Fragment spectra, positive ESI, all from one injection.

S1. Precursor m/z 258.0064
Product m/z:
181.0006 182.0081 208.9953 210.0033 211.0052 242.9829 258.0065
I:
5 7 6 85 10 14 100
Ion formula probably C10H12NOS3+. RT 8.5 min.
Candidates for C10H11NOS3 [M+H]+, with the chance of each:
- CSc1cc(O)c(SC)c2sc(C)nc12 (in silico) (13%)
- none of these (87%)
Peaks:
- 258.0065 C10H12NOS3+ (precursor)
- 210.0033 C9H8NOS2+ (loss of CH4S)
- 182.0081 C8H8NS2+ (loss of C2H4OS)

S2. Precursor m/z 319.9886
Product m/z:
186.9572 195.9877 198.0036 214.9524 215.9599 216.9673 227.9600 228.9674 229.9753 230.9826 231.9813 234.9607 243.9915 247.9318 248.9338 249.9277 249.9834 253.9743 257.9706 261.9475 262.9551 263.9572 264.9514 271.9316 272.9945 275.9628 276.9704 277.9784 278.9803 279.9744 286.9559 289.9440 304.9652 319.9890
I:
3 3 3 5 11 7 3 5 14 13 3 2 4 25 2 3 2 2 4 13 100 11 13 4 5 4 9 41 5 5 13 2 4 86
Likely inorganic or metal-containing ion. RT 8.5 min.

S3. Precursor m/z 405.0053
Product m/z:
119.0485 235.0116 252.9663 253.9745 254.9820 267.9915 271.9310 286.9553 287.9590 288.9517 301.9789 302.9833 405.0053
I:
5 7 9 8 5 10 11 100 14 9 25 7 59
Likely inorganic or metal-containing ion. RT 8.5 min.

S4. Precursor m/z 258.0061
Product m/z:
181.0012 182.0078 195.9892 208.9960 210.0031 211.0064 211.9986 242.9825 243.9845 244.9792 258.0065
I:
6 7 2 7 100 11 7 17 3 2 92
Ion formula probably C10H12NOS3+. RT 8.5 min.
Candidates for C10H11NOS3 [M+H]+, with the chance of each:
- CSc1cc(O)c(SC)c2sc(C)nc12 (in silico) (13%)
- none of these (87%)
Peaks:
- 258.0065 C10H12NOS3+ (precursor)
- 210.0031 C9H8NOS2+ (loss of CH4S)
- 182.0078 C8H8NS2+ (loss of C2H4OS)

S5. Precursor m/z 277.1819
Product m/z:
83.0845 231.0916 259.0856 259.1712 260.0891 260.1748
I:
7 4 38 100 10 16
Ion C14H29O3S+, likely [M+H]+ of C14H28O3S; structure open. A better scan would help confirm this. RT 8.6 min.
Candidates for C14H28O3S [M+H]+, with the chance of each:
- 2-dodecylsulfinylacetic acid, CCCCCCCCCCCCS(=O)CC(=O)O (13%)
- 2-(2-hydroxydodecylsulfanyl)acetic acid, CCCCCCCCCCC(O)CSCC(=O)O (3%)
- none of these (84%)
Peaks:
- 259.1712 C14H27O2S+ (loss of H2O)
- 83.0845 C6H11+ (loss of C8H18O3S)

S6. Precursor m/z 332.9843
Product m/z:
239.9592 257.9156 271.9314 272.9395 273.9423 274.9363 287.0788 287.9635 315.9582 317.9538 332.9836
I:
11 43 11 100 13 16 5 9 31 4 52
Likely inorganic or metal-containing ion. RT 8.7 min.

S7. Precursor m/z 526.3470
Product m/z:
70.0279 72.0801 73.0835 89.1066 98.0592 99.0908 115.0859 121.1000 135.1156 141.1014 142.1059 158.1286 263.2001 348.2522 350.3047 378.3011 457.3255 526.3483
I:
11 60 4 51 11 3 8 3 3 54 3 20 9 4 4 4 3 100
By mass alone: 115.0859 C5H11N2O+, 99.0908 C5H11N2+, 89.1066 C4H13N2+, 72.0801 C4H10N+, 70.0279 C3H4NO+. Ranked ion formulas (unconfirmed): C27H48N3O7+ (93% of fragment height). RT 8.7 min.

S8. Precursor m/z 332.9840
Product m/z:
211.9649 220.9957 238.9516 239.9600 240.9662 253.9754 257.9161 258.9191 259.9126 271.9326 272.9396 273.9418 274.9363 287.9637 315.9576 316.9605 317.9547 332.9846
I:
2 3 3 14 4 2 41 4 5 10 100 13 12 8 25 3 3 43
Likely inorganic or metal-containing ion. RT 8.8 min.

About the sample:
Source: Burkholderia
Instrument: impact
Medium: LB
Time: 48 h
Extract: ethyl acetate
Strain: Burkholderia cenocepacia J2315
Data set: Burkholderia trimethoprim LB
Repository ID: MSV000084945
